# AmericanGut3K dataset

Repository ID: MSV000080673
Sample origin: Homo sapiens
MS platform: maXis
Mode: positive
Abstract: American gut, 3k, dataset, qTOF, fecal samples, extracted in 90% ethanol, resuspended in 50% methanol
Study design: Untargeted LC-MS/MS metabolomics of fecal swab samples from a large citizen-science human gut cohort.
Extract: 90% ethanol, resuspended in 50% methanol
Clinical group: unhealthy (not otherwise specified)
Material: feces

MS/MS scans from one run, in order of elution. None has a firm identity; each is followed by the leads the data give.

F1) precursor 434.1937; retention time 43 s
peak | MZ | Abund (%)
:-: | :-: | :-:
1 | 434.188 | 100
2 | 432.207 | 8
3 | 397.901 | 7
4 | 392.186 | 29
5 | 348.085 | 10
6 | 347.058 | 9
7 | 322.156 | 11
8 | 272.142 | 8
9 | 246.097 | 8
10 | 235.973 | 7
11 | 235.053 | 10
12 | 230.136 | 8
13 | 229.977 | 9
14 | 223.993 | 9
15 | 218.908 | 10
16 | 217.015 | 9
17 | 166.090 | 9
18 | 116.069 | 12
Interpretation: Mass differences fit C6H10O5 to 272.142.

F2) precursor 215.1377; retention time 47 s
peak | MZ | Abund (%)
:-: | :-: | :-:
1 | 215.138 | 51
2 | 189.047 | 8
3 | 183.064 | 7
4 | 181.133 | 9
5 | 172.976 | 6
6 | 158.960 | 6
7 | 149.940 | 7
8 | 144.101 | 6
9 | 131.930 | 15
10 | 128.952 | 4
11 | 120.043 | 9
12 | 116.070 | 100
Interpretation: Best ion formula, uncertain: C10H19N2O3+. (p = 0.51).
Fragment ions: 116.070: C5H10NO2+ (C5H9NO lost) | 120.043: C7H6NO+ (C3H13NO2 lost) | 144.101: C7H14NO2+ (C3H5NO lost) | 215.138: precursor

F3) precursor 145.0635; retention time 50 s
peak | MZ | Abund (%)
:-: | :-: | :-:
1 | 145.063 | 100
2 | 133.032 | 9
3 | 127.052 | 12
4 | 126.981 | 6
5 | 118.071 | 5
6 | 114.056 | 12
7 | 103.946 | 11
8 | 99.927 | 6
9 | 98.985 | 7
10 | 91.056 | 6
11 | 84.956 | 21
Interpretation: Best ion formula, uncertain: C10H9O+. This scan alone may not settle the call.

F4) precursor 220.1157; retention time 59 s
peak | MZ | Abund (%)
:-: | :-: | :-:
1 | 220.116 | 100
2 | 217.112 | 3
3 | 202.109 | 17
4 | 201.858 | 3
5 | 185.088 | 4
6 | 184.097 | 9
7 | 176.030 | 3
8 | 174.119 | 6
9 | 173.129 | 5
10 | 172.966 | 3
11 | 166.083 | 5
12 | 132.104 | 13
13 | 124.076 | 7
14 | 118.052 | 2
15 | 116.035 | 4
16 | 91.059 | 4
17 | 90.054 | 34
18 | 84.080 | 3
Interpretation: Likely pantothenic acid, CC(C)(CO)C(O)C(=O)NCCC(=O)O (C9H17NO5, [M+H]+). Class: Organooxygen compounds. This scan alone may not settle the call. (p = 0.84).
Structure candidates for C9H17NO5 [M+H]+, most likely first: 84% pantothenic acid, CC(C)(CO)C(O)C(=O)NCCC(=O)O | 16% other
Fragment ions: 84.080: C5H10N+ | 90.054: C3H8NO2+ | 124.076: C7H10NO+ (C2H8O4 lost) | 184.097: C9H14NO3+ (2 H2O lost) | 220.116: precursor

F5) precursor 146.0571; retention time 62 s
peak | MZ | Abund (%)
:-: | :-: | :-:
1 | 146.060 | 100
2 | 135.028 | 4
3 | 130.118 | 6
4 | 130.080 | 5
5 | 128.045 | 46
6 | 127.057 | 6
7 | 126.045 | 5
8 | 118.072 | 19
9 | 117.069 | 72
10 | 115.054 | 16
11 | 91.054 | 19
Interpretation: Mass differences fit H2O to 128.045. Fragments with one fitting formula: 91.054 C7H7+.

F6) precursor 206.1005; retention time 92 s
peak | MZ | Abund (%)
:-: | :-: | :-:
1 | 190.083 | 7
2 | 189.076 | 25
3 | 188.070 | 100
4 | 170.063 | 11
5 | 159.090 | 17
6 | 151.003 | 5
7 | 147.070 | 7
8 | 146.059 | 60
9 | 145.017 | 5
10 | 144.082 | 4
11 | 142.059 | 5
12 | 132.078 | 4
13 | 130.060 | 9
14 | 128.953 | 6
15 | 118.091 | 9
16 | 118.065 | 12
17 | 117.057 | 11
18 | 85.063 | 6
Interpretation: Best ion formula, uncertain: C8H16NO5+. The call may need more than this one scan.

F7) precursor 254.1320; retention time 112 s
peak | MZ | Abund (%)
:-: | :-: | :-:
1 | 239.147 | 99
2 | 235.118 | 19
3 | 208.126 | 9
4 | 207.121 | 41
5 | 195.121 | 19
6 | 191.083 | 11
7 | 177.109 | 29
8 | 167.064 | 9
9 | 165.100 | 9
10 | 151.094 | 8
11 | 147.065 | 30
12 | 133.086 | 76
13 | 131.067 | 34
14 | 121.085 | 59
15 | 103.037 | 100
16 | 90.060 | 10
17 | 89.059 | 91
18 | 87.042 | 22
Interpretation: Reads as magnesium adduct ion (MgC8H21N3O3Na+). (p = 0.52)

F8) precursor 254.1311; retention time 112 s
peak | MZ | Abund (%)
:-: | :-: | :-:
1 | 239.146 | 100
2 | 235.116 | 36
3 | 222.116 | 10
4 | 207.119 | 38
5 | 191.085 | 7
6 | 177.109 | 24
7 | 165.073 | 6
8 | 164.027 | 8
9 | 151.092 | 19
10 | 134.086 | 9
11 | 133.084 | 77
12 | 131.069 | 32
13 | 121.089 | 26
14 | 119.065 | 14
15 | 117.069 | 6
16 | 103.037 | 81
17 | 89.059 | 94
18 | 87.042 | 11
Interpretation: Fragments with one fitting formula: 117.069 C9H9+.

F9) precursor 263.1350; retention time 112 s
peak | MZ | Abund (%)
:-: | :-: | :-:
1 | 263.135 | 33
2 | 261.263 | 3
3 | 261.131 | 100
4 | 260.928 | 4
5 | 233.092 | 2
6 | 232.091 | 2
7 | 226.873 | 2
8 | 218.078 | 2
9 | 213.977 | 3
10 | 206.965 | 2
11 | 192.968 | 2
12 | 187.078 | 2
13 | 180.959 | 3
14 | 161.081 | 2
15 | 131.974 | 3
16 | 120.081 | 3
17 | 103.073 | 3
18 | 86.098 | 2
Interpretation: Best ion formula, uncertain: C12H20N2NaO3+. Another ion of the same compound would help confirm this.

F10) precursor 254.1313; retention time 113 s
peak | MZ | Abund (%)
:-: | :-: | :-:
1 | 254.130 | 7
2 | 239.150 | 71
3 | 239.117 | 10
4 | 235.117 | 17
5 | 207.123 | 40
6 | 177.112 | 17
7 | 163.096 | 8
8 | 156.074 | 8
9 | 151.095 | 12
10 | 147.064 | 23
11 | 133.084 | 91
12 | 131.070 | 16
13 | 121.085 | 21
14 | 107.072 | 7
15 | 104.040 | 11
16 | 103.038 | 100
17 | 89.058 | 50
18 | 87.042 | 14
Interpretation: Reads as magnesium adduct ion (MgC8H21N3O3Na+). (p = 0.52)

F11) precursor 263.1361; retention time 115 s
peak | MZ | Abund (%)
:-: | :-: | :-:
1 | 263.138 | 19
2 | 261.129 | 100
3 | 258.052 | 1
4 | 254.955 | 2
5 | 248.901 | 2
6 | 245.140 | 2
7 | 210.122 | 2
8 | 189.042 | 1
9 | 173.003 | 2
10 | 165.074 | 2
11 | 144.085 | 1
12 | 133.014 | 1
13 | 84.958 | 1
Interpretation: Best ion formula, uncertain: C12H20N2NaO3+. Another ion of the same compound would help confirm this.

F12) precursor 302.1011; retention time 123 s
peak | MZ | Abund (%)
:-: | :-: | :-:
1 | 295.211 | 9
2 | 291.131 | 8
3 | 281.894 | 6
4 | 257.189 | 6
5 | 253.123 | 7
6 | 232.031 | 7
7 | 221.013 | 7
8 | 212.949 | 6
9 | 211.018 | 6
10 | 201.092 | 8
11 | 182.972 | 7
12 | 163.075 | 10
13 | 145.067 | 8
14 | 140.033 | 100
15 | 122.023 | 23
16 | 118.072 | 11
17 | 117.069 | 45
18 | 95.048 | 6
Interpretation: Best ion formula, uncertain: C16H16NO5+. (p = 0.61).
Structure candidates for C16H15NO5 [M+H]+, most likely first: 14% COc1ccc(C(=O)C(C)OC(=O)c2cc[n+]([O-])cc2)cc1 | 6% COc1ccc(C(=O)C(C)OC(=O)c2cccc[n+]2[O-])cc1 | 4% 4-(3-nitrophenoxy)-3-phenylbutanoic acid, O=C(O)CC(COc1cccc([N+](=O)[O-])c1)c1ccccc1 | 76% other
Fragment ions: 95.048: C6H7O+ | 117.069: C9H9+ | 122.023: C6H4NO2+ | 140.033: C6H6NO3+ | 163.075: C10H11O2+

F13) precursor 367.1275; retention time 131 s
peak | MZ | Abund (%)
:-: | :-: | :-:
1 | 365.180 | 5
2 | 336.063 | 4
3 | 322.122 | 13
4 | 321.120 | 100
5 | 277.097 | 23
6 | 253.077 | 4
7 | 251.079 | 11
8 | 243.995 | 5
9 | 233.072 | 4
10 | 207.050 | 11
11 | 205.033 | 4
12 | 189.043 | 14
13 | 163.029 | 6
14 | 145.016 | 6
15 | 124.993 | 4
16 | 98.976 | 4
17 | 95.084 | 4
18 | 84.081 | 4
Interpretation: C20H19N2O5+; most likely C20H18N2O5 as [M+H]+. No structure assigned. This scan alone may not settle the call. (p = 0.76).
Fragment ions: 207.050: C10H9NO4+• | 251.079: C15H11N2O2+ | 277.097: C17H13N2O2+ (C3H6O3 lost) | 321.120: C19H17N2O3+ (CH2O2 lost)

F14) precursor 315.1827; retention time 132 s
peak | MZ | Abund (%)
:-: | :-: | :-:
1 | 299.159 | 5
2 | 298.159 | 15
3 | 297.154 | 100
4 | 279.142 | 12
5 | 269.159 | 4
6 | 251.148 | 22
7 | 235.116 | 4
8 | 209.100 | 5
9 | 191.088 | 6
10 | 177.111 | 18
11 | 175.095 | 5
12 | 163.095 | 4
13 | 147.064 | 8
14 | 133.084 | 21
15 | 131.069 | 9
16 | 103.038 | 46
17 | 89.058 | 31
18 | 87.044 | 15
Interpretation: Reads as magnesium adduct ion (MgC15H31O3S+). (p = 0.50)

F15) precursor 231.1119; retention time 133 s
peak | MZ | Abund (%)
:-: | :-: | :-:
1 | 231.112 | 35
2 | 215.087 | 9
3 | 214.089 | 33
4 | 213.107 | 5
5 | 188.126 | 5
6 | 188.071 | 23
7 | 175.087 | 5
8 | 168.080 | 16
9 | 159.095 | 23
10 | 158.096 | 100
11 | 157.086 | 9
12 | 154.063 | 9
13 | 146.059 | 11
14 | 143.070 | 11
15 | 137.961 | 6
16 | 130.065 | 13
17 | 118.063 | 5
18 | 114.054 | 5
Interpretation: Likely Tetrahydroharman-3-carboxylic acid, CC1NC(C(=O)O)Cc2c1[nH]c1ccccc21 (C13H14N2O2, [M+H]+). Class: Harmala alkaloids. This scan alone may not settle the call. (p = 0.80).
Structure candidates for C13H14N2O2 [M+H]+, most likely first: 80% Tetrahydroharman-3-carboxylic acid, CC1NC(C(=O)O)Cc2c1[nH]c1ccccc21 | 20% other
Fragment ions: 114.054: C5H8NO2+ | 130.065: C9H8N+ indolylmethyl (quinolinium) | 146.059: C9H8NO+ (C4H7NO lost) | 154.063: C11H8N+ (C2H7NO2 lost) | 158.096: C11H12N+ (C2H3NO2 lost) | 168.080: C12H10N+ (CH5NO2 lost) | 188.071: C11H10NO2+ (C2H5N lost) | 231.112: precursor

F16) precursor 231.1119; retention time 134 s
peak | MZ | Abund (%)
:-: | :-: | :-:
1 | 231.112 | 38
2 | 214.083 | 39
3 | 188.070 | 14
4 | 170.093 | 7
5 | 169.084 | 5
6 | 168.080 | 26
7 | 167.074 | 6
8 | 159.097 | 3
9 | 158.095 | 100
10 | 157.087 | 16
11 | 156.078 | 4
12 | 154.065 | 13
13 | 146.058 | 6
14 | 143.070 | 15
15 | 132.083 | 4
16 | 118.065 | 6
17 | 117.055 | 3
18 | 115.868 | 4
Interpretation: [M+H]+ of C13H14N2O2; best candidate, uncertain: Tetrahydroharman-3-carboxylic acid, CC1NC(C(=O)O)Cc2c1[nH]c1ccccc21. Class: Harmala alkaloids. This scan alone may not settle the call. (p = 0.68).
Structure candidates for C13H14N2O2 [M+H]+, most likely first: 68% Tetrahydroharman-3-carboxylic acid, CC1NC(C(=O)O)Cc2c1[nH]c1ccccc21 | 3% CC1c2c([nH]c3ccccc23)CNC1C(=O)O | 29% other
Fragment ions: 118.065: C8H8N+ | 146.058: C9H8NO+ (C4H7NO lost) | 154.065: C11H8N+ (C2H7NO2 lost) | 157.087: C11H11N+• | 158.095: C11H12N+ (C2H3NO2 lost) | 168.080: C12H10N+ (CH5NO2 lost) | 188.070: C11H10NO2+ (C2H5N lost) | 231.112: precursor

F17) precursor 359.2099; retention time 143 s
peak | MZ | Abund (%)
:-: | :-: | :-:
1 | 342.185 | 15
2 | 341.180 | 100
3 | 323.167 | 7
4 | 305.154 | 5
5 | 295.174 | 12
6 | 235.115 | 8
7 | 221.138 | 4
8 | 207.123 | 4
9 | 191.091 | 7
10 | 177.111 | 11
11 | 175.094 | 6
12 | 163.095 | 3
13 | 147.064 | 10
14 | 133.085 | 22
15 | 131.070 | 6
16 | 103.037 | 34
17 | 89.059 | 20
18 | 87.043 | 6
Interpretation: Reads as magnesium adduct ion (MgC17H35O4S+). (p = 0.81)

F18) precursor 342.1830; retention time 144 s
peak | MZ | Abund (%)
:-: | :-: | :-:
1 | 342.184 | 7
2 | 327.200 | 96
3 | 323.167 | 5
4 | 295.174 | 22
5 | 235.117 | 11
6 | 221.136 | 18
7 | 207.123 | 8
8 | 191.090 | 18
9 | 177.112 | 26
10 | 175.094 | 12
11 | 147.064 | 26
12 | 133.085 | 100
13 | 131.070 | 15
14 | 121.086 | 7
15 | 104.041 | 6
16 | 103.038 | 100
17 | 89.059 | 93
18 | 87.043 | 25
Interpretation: Reads as magnesium adduct ion (MgC18H28N3S+). (p = 0.64)

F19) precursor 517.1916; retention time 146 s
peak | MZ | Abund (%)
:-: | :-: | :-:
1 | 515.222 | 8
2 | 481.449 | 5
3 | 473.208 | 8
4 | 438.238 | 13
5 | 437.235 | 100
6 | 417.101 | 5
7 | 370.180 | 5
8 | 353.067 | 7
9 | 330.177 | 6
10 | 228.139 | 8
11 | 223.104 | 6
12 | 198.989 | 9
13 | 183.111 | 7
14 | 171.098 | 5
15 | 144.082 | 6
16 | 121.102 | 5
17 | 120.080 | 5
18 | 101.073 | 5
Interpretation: Best ion formula, uncertain: C18H38NaO13S+. Another ion of the same compound would help confirm this. (p = 0.67).
Fragment ions: 171.098: C7H16NaO3+ | 198.989: C4H7O7S+ | 417.101: C12H26NaO12S+ | 437.235: C18H38NaO10+ (SO3 lost)

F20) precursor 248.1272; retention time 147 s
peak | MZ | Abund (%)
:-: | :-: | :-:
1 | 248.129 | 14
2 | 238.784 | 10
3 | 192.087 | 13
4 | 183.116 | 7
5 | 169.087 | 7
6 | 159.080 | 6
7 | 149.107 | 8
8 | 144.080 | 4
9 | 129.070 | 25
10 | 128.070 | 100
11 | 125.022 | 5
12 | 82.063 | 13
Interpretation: Best ion formula, uncertain: C14H18NO3+. (p = 0.86).
Structure candidates for C14H17NO3 [M+H]+, most likely first: 12% CC1C(=O)N2C(COC2(C)c2ccccc2)C1O | 4% 3-(1-oxo-1-phenylpentan-3-yl)-1,3-oxazolidin-2-one, CCC(CC(=O)c1ccccc1)N1CCOC1=O | 84% other
Fragment ions: 125.022: C6H5O3+ | 128.070: C6H10NO2+ | 129.070: C10H9+ | 144.080: C10H10N+ | 159.080: C11H11O+ (C3H7NO2 lost) | 248.129: precursor

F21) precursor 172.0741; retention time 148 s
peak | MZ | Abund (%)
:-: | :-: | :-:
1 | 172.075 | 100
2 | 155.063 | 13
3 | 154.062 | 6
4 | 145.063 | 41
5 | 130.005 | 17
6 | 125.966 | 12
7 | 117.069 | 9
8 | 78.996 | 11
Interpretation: Best ion formula, uncertain: C11H10NO+. This scan alone may not settle the call.

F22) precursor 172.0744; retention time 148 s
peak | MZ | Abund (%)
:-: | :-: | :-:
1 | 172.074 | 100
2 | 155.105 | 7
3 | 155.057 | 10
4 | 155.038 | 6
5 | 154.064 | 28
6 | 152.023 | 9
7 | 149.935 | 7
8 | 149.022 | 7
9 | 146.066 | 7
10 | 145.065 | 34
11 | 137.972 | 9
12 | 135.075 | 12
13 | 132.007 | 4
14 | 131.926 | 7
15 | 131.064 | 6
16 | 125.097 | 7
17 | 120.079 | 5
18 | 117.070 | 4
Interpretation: Best ion formula, uncertain: C11H10NO+. This scan alone may not settle the call.

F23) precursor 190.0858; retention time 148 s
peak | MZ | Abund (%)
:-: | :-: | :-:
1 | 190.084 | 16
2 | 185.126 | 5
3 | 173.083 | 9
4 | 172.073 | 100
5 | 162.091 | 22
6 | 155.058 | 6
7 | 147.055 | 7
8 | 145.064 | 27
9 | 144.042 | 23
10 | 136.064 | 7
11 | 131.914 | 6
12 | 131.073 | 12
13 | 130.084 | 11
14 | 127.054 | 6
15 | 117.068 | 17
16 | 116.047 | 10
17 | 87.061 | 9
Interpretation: Best ion formula, uncertain: C11H12NO2+. Another ion of the same compound would help confirm this.

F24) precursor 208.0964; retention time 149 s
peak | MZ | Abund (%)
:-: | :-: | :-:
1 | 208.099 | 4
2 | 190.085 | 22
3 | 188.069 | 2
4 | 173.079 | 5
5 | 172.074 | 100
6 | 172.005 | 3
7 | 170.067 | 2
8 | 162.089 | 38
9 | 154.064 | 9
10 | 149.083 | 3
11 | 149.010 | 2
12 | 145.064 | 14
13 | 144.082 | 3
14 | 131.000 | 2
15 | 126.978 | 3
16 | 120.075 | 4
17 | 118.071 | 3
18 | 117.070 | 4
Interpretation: Best ion formula, uncertain: C11H14NO3+. This scan alone may not settle the call. (p = 0.90).
Fragment ions: 145.064: C10H9O+ (CH5NO2 lost) | 154.064: C11H8N+ (3 H2O lost) | 172.074: C11H10NO+ (2 H2O lost) | 190.085: C11H12NO2+ (H2O lost)

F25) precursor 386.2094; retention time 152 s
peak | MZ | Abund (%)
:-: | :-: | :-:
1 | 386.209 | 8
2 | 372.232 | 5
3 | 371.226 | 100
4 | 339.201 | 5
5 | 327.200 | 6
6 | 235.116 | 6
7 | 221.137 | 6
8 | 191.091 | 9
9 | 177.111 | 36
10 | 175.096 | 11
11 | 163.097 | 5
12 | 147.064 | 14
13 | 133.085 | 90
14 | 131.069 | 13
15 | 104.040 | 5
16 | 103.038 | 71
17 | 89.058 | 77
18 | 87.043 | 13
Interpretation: Reads as magnesium adduct ion (MgC13H34N2O9+). (p = 0.74)
